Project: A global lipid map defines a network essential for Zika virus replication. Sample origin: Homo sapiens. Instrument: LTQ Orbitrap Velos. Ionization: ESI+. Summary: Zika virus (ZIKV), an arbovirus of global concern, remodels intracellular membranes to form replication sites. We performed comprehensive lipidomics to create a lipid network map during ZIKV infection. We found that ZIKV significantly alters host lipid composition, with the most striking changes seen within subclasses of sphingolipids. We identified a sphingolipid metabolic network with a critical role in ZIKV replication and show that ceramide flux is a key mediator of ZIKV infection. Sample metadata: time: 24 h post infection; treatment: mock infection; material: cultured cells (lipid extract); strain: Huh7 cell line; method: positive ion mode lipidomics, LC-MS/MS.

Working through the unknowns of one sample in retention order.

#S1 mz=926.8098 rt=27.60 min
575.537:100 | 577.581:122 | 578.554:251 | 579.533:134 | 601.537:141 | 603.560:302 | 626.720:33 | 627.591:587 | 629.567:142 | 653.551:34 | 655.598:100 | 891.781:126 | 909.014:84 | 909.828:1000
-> Tentative composition C59H106NO6+. The selected precursor is its M+2 isotope peak.

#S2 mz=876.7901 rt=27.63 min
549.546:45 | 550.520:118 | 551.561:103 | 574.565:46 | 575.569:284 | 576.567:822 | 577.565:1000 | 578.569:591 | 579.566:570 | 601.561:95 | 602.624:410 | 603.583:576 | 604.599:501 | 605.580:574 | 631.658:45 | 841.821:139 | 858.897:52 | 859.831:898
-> Tentative composition C55H104NO6+. The selected precursor is its M+2 isotope peak.

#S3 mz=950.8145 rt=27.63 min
313.272:48 | 339.301:42 | 577.546:115 | 601.612:41 | 603.594:1000 | 605.608:323 | 627.587:161 <C46H75+> | 629.600:70 <C46H77+> | 649.631:38 | 651.565:223 | 677.606:64 <C43H81O5+> | 915.827:35 | 933.844:549
-> Tentative composition C61H108NO6+.

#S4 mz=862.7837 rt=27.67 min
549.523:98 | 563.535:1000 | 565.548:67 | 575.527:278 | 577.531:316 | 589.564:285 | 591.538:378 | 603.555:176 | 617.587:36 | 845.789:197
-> Tentative composition C54H104NO6+.

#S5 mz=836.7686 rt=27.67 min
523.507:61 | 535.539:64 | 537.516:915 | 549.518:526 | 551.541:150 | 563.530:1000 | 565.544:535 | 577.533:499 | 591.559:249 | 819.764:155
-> Tentative composition C52H102NO6+. This scan alone may not settle the call.

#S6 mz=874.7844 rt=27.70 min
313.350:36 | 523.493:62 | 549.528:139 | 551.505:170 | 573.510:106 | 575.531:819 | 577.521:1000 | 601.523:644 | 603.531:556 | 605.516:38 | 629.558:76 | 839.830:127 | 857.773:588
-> C55H104NO6+; most likely C55H100O6 as [M+NH4]+. No structure assigned.

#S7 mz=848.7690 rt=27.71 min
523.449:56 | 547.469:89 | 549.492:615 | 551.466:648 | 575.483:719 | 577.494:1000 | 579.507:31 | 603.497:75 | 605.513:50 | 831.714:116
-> Tentative composition C53H102NO6+. This scan alone may not settle the call. Some main peaks are unassigned, so the spectrum may be mixed.

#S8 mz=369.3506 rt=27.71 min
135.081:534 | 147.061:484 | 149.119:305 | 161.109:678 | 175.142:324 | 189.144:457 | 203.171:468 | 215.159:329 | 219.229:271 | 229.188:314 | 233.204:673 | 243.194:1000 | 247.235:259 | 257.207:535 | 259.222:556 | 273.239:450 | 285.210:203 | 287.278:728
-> The ion is C27H45+. This scan alone may not settle the call. Some main peaks are unassigned, so the spectrum may be mixed.

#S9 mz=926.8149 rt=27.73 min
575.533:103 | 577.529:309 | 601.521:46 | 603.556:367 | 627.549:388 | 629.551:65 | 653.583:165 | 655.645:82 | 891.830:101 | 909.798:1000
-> Tentative composition C59H108NO6+. This scan alone may not settle the call.

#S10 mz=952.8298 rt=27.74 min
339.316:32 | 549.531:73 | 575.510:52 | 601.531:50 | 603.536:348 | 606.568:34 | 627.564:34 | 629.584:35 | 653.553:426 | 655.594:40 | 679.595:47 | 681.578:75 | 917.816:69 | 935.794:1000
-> The ion is C61H110NO6+. This scan alone may not settle the call.

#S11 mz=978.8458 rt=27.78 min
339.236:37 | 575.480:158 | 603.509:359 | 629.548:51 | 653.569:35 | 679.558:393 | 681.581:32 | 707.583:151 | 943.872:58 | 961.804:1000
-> The ion is C63H112NO6+.

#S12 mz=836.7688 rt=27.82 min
523.534:43 | 535.520:95 | 537.528:514 | 549.545:274 | 551.528:625 | 563.541:1000 <C37H71O3+> | 565.556:390 <C37H73O3+> | 577.547:328 | 591.641:118 | 819.794:109
-> The ion is C52H102NO6+. This scan alone may not settle the call.

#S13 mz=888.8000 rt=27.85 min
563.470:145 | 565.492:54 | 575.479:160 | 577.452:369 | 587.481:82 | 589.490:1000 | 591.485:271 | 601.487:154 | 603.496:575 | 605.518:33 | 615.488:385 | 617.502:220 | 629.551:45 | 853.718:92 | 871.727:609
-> Tentative composition C56H106NO6+. Some main peaks are unassigned, so the spectrum may be mixed.

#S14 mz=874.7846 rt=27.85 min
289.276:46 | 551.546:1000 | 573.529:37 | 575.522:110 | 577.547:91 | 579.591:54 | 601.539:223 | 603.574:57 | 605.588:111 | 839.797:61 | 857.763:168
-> Tentative composition C55H104NO6+.

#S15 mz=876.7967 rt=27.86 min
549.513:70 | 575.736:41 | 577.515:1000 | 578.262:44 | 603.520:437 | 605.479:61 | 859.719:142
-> The ion is C55H106NO6+.

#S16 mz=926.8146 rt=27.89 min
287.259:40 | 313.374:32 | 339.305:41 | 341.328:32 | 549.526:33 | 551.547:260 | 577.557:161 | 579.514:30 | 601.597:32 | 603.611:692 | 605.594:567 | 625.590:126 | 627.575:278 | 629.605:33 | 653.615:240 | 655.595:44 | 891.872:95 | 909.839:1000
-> Tentative composition C59H108NO6+.

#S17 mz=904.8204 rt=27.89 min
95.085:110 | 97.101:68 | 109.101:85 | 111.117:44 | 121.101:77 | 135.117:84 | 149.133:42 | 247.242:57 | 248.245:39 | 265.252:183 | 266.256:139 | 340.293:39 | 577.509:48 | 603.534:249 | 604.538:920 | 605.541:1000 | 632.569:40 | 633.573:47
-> Tentative composition C57H108NO6+. The selected precursor is its M+2 isotope peak.

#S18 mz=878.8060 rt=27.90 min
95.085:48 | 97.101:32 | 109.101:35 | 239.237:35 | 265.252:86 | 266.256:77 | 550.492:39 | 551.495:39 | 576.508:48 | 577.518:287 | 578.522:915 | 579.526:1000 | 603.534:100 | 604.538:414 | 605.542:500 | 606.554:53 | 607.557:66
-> The ion is C55H106NO6+. The selected precursor is its M+2 isotope peak.

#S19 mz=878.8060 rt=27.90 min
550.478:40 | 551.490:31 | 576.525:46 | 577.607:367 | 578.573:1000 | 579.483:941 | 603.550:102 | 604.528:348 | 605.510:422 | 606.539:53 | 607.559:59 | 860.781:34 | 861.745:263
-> Tentative composition C55H106NO6+. The selected precursor is its M+2 isotope peak.

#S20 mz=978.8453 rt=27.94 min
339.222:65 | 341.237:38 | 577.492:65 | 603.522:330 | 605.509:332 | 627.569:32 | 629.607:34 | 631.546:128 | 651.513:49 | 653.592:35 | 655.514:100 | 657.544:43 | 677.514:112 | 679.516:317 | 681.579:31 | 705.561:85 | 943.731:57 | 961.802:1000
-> Tentative composition C63H112NO6+.

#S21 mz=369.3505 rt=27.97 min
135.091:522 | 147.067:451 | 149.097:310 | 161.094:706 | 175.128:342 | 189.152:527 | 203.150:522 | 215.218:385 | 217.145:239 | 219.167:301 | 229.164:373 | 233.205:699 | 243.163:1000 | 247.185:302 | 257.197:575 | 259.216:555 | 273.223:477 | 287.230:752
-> The ion is C27H45+. This scan alone may not settle the call. Some main peaks are unassigned, so the spectrum may be mixed.

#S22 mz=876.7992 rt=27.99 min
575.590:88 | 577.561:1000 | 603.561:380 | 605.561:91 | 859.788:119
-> The ion is C55H106NO6+. This scan alone may not settle the call.

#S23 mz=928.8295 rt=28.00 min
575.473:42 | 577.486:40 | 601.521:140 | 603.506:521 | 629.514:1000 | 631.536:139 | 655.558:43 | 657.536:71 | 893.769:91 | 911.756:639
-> The ion is C59H110NO6+. This scan alone may not settle the call. Some main peaks are unassigned, so the spectrum may be mixed.

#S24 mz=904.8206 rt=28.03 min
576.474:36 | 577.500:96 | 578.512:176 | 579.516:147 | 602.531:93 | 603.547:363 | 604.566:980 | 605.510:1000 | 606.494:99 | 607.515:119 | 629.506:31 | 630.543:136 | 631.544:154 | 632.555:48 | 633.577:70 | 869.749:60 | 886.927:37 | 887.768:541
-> Tentative composition C57H108NO6+. The selected precursor is its M+2 isotope peak.

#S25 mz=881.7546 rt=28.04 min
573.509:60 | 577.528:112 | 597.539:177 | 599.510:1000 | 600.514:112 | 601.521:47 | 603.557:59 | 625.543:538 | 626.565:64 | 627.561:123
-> The ion is C55H102NaO6+. This scan alone may not settle the call.
